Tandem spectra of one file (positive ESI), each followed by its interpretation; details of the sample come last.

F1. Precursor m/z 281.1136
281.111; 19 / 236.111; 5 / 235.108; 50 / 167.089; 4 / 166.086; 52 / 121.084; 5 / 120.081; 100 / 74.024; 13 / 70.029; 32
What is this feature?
Tentatively beta-aspartyl-phenylalanine, NC(CC(=O)NC(Cc1ccccc1)C(=O)O)C(=O)O (C13H16N2O5, [M+H]+). RT 74 s.
Candidates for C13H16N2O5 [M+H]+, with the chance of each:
  beta-aspartyl-phenylalanine, NC(CC(=O)NC(Cc1ccccc1)C(=O)O)C(=O)O: 62%
  Asp-Phe, NC(CC(=O)O)C(=O)NC(Cc1ccccc1)C(=O)O: 5%
  not listed: 33%
Peaks:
  70.029 C3H4NO+
  74.024 C2H4NO2+
  120.081 C8H10N+
  166.086 C9H12NO2+
  235.108 C12H15N2O3+ loss of CH2O2
  281.111 C13H17N2O5+ precursor

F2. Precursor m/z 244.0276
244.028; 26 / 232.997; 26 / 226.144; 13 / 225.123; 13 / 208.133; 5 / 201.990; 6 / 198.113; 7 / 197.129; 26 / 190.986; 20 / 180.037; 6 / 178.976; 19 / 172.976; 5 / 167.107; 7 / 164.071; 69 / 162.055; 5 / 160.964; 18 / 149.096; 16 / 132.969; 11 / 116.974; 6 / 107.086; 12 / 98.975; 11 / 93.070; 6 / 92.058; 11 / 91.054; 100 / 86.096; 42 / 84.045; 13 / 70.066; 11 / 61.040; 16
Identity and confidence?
Mass differences fit SO3 to 164.071. Small ions: 93.070 C7H9+, 91.054 C7H7+, 84.045 C4H6NO+, 70.066 C4H8N+. Often a marker: 91.054 (benzyl or tropylium); isomers are possible. RT 99 s.

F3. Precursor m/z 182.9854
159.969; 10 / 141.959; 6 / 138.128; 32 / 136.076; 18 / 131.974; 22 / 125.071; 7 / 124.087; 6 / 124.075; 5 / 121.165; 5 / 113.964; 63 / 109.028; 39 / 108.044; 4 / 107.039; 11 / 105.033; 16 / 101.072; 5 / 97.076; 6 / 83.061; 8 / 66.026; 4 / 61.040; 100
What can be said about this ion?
Likely inorganic or metal-containing ion. This scan alone may not settle the call. RT 77 s.

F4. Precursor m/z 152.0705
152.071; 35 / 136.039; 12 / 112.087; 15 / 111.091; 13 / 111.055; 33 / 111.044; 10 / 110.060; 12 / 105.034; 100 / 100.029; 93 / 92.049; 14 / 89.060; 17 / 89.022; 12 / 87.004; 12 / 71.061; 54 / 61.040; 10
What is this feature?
C8H10NO2+; most likely C8H9NO2 as [M+H]+. No structure assigned. Some main peaks are unassigned, so the spectrum may be mixed. RT 89 s.

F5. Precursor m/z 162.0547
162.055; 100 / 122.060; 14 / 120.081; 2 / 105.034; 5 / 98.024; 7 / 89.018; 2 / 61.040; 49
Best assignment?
Composition C9H8NO2+; not identified further. This ion alone may not settle the call. RT 106 s.

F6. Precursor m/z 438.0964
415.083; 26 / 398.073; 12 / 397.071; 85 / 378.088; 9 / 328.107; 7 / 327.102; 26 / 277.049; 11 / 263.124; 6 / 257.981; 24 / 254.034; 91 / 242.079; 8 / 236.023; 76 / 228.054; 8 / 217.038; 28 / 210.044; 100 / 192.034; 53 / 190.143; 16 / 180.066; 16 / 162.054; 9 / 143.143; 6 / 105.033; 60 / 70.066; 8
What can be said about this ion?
Candidate ion formulas, none certain: C18H20N3O8S+ (89% of fragment height). Small ions: 70.066 C4H8N+. RT 93 s.

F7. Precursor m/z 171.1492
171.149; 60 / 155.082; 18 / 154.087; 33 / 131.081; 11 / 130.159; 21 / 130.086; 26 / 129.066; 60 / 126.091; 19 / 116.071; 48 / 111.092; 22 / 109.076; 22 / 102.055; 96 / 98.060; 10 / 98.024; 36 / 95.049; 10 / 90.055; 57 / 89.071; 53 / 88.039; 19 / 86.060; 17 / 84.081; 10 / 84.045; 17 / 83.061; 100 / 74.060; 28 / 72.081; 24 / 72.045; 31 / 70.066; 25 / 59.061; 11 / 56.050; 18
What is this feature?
Ion formula probably C9H19N2O+. This scan alone may not settle the call. RT 74 s.

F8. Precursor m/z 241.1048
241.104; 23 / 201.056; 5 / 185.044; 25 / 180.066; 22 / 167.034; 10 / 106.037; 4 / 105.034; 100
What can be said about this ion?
No annotation. RT 77 s.

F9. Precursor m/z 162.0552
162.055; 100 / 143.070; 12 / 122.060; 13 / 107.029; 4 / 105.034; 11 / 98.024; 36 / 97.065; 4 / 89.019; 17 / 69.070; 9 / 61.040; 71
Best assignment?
Composition C9H8NO2+; not identified further. This ion alone may not settle the call. RT 95 s.

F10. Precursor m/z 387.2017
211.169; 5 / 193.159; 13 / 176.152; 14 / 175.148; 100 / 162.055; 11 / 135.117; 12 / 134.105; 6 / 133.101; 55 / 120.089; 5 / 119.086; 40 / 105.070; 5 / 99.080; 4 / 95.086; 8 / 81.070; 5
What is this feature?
C19H31O8+; most likely C19H30O8 as [M+H]+. No structure assigned. RT 123 s.
Peaks:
  81.070 C6H9+
  95.086 C7H11+
  99.080 C6H11O+
  105.070 C8H9+
  119.086 C9H11+
  133.101 C10H13+
  135.117 C10H15+
  175.148 C13H19+
  193.159 C13H21O+
  211.169 C13H23O2+

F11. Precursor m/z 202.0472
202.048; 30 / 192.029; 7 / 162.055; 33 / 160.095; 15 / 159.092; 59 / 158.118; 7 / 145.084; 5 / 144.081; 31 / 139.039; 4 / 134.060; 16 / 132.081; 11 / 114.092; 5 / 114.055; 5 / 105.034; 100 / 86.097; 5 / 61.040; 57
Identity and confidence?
Composition C9H9NNaO3+; not identified further. This ion alone may not settle the call. RT 80 s.

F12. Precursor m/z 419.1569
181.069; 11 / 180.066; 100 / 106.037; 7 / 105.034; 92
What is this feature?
Candidate ion formulas, none certain: C22H22F3N2O3+ (100% of fragment height); C19H23N4O7+ (100% of fragment height). Top candidate: [M+H]+ of C22H21F3N2O3. Assuming C22H22F3N2O3+: fragment formulas: 180.066 C9H10NO3+, 105.034 C7H5O+. RT 90 s.

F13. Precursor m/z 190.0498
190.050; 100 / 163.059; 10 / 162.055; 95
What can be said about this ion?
C10H8NO3+; most likely C10H7NO3 as [M+H]+. No structure assigned. RT 80 s.
Candidates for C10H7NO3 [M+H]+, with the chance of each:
  Kynurenic acid, O=C(O)c1cc(=O)c2ccccc2[nH]1: 43%
  (8-hydroxyquinolin-2-yl) formate, O=COc1ccc2cccc(O)c2n1: 8%
  not listed: 49%
Peaks:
  162.055 C9H8NO2+ loss of CO
  190.050 C10H8NO3+ precursor

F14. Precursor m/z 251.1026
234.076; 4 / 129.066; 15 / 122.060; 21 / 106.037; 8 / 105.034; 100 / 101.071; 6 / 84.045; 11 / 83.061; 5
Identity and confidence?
Likely 5-amino-2-benzamido-5-oxopentanoic acid, NC(=O)CCC(NC(=O)c1ccccc1)C(=O)O (C12H14N2O4, [M+H]+). RT 82 s.
Candidates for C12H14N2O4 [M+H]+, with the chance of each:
  5-amino-2-benzamido-5-oxopentanoic acid, NC(=O)CCC(NC(=O)c1ccccc1)C(=O)O: 72%
  not listed: 28%
Peaks:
  83.061 C4H7N2+
  84.045 C4H6NO+
  101.071 C4H9N2O+
  105.034 C7H5O+ benzoyl
  122.060 C7H8NO+ from *NC(=O)c1ccccc1
  129.066 C5H9N2O2+
  234.076 C12H12NO4+ loss of NH3

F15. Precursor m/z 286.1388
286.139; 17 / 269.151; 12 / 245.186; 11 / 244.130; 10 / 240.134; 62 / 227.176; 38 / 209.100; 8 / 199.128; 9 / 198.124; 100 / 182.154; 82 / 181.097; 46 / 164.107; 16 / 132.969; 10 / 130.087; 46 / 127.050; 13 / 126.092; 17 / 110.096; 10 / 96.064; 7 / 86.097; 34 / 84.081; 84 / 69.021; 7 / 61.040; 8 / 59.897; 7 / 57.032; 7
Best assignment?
Candidate ion formulas, none certain: C12H20N3O5+ (78% of fragment height). Mass differences fit CH2O2 to 240.134. Small ions: 130.087 C6H12NO2+, 127.050 C5H7N2O2+, 126.092 C7H12NO+, 110.096 C7H12N+, 86.097 C5H12N+, 84.081 C5H10N+. Often a marker: 86.097 (leucine or isoleucine immonium), 84.081 (lysine or pipecolate immonium); isomers are possible. RT 75 s.

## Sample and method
Sample origin: Rattus norvegicus
Mass spectrometer: Q Exactive
Study design: Rat plasma and urine were profiled by untargeted LC-MS/MS to study gut microbiome metabolites that are cleared by renal organic anion transporters. The runs include plasma and urine samples from rats, blanks, standard mixes, resuspension solvent and wash runs.
Preparation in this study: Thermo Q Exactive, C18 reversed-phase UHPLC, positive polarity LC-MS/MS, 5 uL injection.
Method: C18 RP-UHPLC, Q Exactive, positive mode
Material: urine
